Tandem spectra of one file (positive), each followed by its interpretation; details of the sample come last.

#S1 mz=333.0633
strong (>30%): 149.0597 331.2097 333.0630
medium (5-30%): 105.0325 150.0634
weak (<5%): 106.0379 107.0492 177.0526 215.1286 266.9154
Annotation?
Likely Sulfadimethoxine, COc1cc(NS(=O)(=O)c2ccc(N)cc2)nc(OC)n1 (C12H14N4O4S, [M+Na]+). Another ion of the same compound would help confirm this. Observed at 0.3 min.
Peaks:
  m/z 149.0597 C9H9O2+
  m/z 177.0526 C8H10NaO3+
  m/z 333.0630 C12H14N4NaO4S+ (precursor)

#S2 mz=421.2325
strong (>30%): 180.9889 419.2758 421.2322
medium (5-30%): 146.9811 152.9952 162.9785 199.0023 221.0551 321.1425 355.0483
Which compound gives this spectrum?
Tentative composition C18H39NaO7P+. Observed at 0.3 min.

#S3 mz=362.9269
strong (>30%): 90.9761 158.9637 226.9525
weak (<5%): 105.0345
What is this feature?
Likely inorganic or metal-containing ion. Observed at 12.2 min.

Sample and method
Instrument: maXis
Run type: blank
Method: C18 RP-UPLC maXis Impact positive mode
Tags: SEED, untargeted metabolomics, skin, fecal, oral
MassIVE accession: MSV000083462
